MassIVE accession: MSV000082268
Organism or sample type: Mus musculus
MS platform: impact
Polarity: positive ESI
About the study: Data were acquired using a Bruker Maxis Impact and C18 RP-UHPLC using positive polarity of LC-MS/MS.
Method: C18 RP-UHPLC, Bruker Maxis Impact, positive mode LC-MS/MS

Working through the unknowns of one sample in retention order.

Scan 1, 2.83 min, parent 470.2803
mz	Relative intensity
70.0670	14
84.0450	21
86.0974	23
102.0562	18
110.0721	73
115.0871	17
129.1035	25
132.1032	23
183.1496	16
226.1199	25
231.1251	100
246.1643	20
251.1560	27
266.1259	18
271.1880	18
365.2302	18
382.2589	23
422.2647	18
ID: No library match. Formula: undetermined. Low-mass fragments fit 115.0871 C5H11N2O+, 84.0450 C4H6NO+. Possible markers: 84.0450 (glutamate or glutamine fragment).

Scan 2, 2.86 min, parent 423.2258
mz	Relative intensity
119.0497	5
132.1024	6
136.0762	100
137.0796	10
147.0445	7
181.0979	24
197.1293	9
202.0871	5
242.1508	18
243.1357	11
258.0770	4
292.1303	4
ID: [M+H]+ of C20H30N4O6; a weak lead is Tyr-Gln-Leu, CC(C)CC(NC(=O)C(CCC(N)=O)NC(=O)C(N)Cc1ccc(O)cc1)C(=O)O or something close to it.
Possible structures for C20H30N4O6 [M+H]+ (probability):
- Tyr-Gln-Leu, CC(C)CC(NC(=O)C(CCC(N)=O)NC(=O)C(N)Cc1ccc(O)cc1)C(=O)O: 34%
- Tyr-Gln-Ile, CCC(C)C(NC(=O)C(CCC(N)=O)NC(=O)C(N)Cc1ccc(O)cc1)C(=O)O: 11%
- other: 55%
Assigned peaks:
- 119.0497 C8H7O+
- 132.1024 C6H14NO2+
- 136.0762 C8H10NO+
- 147.0445 C9H7O2+
- 181.0979 C9H13N2O2+
- 197.1293 C10H17N2O2+
- 202.0871 C12H12NO2+
- 242.1508 C11H20N3O3+
- 292.1303 C14H18N3O4+

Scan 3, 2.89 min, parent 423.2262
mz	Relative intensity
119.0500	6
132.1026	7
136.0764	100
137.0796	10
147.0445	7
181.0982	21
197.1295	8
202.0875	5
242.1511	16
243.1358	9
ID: [M+H]+ of C20H30N4O6; a weak lead is Tyr-Gln-Leu, CC(C)CC(NC(=O)C(CCC(N)=O)NC(=O)C(N)Cc1ccc(O)cc1)C(=O)O or something close to it. Class: Carboxylic acids and derivatives. This scan alone may not settle the call.
Possible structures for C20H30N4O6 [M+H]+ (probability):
- Tyr-Gln-Leu, CC(C)CC(NC(=O)C(CCC(N)=O)NC(=O)C(N)Cc1ccc(O)cc1)C(=O)O: 28%
- Tyr-Gln-Ile, CCC(C)C(NC(=O)C(CCC(N)=O)NC(=O)C(N)Cc1ccc(O)cc1)C(=O)O: 9%
- other: 63%
Assigned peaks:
- 119.0500 C8H7O+
- 132.1026 C6H14NO2+
- 136.0764 C8H10NO+
- 147.0445 C9H7O2+
- 181.0982 C9H13N2O2+
- 197.1295 C10H17N2O2+
- 202.0875 C12H12NO2+
- 242.1511 C11H20N3O3+

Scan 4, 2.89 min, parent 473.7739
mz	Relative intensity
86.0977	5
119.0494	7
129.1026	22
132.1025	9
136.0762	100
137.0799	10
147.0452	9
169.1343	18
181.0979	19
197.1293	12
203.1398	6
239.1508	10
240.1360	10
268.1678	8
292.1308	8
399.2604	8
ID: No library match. Formula: undetermined. Low-mass fragments fit 169.1343 C9H17N2O+, 136.0762 C8H10NO+, 132.1025 C6H14NO2+. Possible markers: 136.0762 (tyrosine immonium).

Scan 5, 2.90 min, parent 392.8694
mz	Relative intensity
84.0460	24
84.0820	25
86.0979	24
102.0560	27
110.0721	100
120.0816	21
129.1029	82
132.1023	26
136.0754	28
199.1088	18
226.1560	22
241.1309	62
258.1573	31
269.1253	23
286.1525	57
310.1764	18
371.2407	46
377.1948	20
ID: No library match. Formula: undetermined. Low-mass fragments fit 132.1023 C6H14NO2+.

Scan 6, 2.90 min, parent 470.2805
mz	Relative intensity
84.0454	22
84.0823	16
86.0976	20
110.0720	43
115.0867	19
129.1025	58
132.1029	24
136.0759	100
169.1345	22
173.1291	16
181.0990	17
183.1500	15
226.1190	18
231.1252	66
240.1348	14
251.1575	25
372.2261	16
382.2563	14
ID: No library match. Formula: undetermined. Low-mass fragments fit 169.1345 C9H17N2O+, 136.0759 C8H10NO+, 132.1029 C6H14NO2+, 115.0867 C5H11N2O+. Possible markers: 136.0759 (tyrosine immonium).

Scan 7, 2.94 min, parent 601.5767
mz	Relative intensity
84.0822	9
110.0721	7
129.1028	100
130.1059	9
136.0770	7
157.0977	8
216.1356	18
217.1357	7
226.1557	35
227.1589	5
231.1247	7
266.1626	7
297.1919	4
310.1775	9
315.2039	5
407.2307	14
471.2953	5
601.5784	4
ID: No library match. Formula: undetermined. Low-mass fragments fit 157.0977 C7H13N2O2+.

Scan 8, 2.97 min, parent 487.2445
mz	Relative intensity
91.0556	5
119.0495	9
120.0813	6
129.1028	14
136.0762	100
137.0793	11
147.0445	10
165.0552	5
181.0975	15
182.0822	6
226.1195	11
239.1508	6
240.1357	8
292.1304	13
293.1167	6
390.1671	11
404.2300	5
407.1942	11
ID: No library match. Tentative formulas, best first: C26H35N2O7+ (91% of fragment height). Assuming C26H35N2O7+: main product ions: 293.1167 C19H17O3+, 182.0822 C9H12NO3+, 181.0975 C9H13N2O2+, 165.0552 C9H9O3+, 147.0445 C9H7O2+, 136.0762 C8H10NO+, 119.0495 C8H7O+.

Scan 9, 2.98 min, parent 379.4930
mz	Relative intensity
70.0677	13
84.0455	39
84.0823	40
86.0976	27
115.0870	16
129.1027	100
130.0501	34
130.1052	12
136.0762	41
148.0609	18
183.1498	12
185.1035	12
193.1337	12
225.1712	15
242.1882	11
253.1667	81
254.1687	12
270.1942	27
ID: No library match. Formula: undetermined. Low-mass fragments fit 136.0762 C8H10NO+, 130.0501 C5H8NO3+, 115.0870 C5H11N2O+. Possible markers: 136.0762 (tyrosine immonium).

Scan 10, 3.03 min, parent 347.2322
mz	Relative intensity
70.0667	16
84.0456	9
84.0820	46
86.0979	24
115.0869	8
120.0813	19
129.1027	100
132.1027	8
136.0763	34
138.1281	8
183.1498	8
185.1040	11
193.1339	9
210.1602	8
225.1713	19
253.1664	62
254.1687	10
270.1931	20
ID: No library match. Formula: undetermined. Low-mass fragments fit 138.1281 C9H16N+, 136.0763 C8H10NO+, 132.1027 C6H14NO2+, 115.0869 C5H11N2O+. Possible markers: 136.0763 (tyrosine immonium).

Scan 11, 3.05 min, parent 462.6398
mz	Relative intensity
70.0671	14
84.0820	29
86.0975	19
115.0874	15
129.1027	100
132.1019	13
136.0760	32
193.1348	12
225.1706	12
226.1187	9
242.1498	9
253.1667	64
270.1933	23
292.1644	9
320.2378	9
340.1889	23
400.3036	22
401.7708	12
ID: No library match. Formula: undetermined. Low-mass fragments fit 136.0760 C8H10NO+, 115.0874 C5H11N2O+. Possible markers: 136.0760 (tyrosine immonium).

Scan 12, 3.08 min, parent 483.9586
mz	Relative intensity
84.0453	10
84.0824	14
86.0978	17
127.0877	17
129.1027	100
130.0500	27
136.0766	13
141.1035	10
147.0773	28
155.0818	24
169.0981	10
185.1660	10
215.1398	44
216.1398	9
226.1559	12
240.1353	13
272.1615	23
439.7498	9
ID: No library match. Formula: undetermined. Low-mass fragments fit 155.0818 C7H11N2O2+, 136.0766 C8H10NO+, 130.0500 C5H8NO3+.

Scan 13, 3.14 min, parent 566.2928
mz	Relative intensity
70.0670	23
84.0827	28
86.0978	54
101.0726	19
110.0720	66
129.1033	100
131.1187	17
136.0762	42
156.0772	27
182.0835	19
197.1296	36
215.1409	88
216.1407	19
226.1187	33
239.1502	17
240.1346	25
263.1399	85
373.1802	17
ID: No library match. Formula: undetermined. Low-mass fragments fit 136.0762 C8H10NO+, 131.1187 C6H15N2O+. Possible markers: 136.0762 (tyrosine immonium).

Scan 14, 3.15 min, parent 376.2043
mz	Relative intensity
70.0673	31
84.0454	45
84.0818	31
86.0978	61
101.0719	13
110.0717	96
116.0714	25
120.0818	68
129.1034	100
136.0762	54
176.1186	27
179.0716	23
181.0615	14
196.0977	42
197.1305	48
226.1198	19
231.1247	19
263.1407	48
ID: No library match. Formula: undetermined. Low-mass fragments fit 136.0762 C8H10NO+, 116.0714 C5H10NO2+. Possible markers: 136.0762 (tyrosine immonium).

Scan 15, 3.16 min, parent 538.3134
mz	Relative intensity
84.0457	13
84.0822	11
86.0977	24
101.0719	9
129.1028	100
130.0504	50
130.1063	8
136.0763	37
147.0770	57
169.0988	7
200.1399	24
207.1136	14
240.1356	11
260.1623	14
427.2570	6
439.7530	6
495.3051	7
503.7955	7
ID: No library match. Formula: undetermined. Low-mass fragments fit 147.0770 C5H11N2O3+, 136.0763 C8H10NO+, 130.0504 C5H8NO3+. Possible markers: 136.0763 (tyrosine immonium).

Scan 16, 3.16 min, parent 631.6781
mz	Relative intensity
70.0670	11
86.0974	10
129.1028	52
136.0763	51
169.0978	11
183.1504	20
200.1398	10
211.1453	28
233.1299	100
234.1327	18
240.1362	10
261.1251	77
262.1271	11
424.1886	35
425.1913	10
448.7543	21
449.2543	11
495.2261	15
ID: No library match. Formula: undetermined. Low-mass fragments fit 136.0763 C8H10NO+. Possible markers: 136.0763 (tyrosine immonium).

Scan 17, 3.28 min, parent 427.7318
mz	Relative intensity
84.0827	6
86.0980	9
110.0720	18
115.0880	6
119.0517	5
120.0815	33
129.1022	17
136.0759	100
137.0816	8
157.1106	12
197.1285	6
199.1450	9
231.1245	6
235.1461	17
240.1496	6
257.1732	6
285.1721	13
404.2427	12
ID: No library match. Formula: undetermined. Low-mass fragments fit 136.0759 C8H10NO+. Possible markers: 136.0759 (tyrosine immonium).

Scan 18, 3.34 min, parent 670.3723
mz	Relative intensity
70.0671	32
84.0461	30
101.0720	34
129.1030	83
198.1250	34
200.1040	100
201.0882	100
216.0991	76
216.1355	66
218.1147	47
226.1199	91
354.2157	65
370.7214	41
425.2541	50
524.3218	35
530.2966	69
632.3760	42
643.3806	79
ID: Best ion formula, uncertain: C30H50N7O10+. What was isolated is the M+2 isotope of that ion.

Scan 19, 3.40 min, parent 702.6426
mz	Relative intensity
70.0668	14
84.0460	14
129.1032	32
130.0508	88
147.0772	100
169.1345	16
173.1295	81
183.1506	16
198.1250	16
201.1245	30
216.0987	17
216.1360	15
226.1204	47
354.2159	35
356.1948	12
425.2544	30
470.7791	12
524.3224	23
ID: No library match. Formula: undetermined. Low-mass fragments fit 169.1345 C9H17N2O+, 130.0508 C5H8NO3+.

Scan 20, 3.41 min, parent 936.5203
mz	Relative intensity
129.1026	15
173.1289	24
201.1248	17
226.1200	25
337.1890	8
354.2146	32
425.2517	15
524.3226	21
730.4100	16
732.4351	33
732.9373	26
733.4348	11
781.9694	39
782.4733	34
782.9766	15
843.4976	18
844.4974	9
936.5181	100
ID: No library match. Formula: undetermined. Low-mass fragments fit 173.1289 C8H17N2O2+.

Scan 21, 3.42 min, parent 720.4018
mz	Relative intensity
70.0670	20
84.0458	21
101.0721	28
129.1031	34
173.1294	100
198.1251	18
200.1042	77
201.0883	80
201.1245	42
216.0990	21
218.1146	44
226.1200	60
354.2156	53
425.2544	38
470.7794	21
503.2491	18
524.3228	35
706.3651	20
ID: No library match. Formula: undetermined.

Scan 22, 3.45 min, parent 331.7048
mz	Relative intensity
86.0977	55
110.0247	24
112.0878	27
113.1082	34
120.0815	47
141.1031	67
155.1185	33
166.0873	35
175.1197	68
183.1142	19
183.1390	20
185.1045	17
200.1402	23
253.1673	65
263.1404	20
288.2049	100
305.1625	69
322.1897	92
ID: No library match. Formula: undetermined. Low-mass fragments fit 113.1082 C6H13N2+.

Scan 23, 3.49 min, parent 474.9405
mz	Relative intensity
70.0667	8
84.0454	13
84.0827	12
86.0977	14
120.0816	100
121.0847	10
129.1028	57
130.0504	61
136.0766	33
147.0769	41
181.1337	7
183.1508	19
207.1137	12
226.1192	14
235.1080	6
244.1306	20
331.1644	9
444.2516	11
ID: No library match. Formula: undetermined. Low-mass fragments fit 147.0769 C5H11N2O3+, 136.0766 C8H10NO+, 130.0504 C5H8NO3+. Possible markers: 136.0766 (tyrosine immonium).

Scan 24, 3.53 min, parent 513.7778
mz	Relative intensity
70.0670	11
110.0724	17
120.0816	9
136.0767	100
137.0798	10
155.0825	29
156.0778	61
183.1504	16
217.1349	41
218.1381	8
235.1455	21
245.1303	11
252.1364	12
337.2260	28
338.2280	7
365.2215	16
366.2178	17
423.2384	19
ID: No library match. Formula: undetermined.

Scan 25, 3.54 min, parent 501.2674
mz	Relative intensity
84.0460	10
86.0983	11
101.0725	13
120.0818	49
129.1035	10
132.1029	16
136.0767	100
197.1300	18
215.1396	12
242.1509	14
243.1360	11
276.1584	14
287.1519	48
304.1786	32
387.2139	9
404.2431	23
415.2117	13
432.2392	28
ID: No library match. Formula: undetermined. Low-mass fragments fit 136.0767 C8H10NO+, 132.1029 C6H14NO2+. Possible markers: 136.0767 (tyrosine immonium).
